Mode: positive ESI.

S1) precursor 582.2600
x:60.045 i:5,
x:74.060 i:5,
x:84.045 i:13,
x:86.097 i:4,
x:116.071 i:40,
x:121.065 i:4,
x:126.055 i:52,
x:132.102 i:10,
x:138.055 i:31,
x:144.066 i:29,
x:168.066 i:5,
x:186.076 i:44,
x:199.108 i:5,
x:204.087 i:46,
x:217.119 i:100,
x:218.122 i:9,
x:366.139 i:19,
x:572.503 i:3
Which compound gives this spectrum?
Small ions: 144.066 C6H10NO3+, 116.071 C5H10NO2+, 84.045 C4H6NO+, 74.060 C3H8NO+, 60.045 C2H6NO+. Elutes at 0.4 min.

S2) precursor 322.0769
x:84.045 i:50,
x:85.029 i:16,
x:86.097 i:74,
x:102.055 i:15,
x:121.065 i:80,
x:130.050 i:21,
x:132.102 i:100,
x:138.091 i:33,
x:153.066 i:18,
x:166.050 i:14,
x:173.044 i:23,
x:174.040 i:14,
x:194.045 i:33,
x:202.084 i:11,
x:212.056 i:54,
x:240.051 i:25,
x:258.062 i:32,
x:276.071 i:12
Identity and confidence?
Likely formula C11H15NO10 ([M+H]+, ion C11H16NO10+). Likely class: Carboxylic acids and derivatives. Confidence 0.93. Elutes at 0.4 min.
Peak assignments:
  84.045 C4H6NO+
  85.029 C4H5O2+
  86.097 C5H12N+
  102.055 C4H8NO2+
  121.065 C8H9O+
  130.050 C5H8NO3+ loss of C6H8O7
  138.091 C8H12NO+ loss of C3H4O9
  166.050 C8H8NO3+ loss of C3H8O7
  173.044 C7H9O5+ loss of C4H7NO5
  174.040 C6H8NO5+ loss of C5H8O5
  194.045 C9H8NO4+ loss of C2H8O6
  212.056 C9H10NO5+ loss of C2H6O5
  240.051 C10H10NO6+ loss of CH6O4
  258.062 C10H12NO7+ loss of CH2O2 + H2O
  276.071 C10H14NO8+ loss of CH2O2
Chance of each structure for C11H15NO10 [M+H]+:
  O=C(O)CCC(NC(=O)CC(O)(CC(=O)O)C(=O)O)C(=O)O: 41%
  O=C(O)CCC(NC(=O)C(O)(CC(=O)O)CC(=O)O)C(=O)O: 8%
  none of these: 51%

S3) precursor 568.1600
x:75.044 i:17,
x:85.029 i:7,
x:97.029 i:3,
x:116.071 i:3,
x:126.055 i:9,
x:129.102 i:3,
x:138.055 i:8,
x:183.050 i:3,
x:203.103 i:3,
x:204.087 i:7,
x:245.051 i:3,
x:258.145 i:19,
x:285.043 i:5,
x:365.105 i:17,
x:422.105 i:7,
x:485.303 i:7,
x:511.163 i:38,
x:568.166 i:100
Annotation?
Small ions: 116.071 C5H10NO2+, 85.029 C4H5O2+, 75.044 C3H7O2+. Elutes at 0.3 min.

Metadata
Source: Homo sapiens
Instrument: Q Exactive
Extract: ethanol-water (9:1)
Method: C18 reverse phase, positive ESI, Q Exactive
Material: feces
Time: day 6
Tags: SEED, untargeted metabolomics, fecal
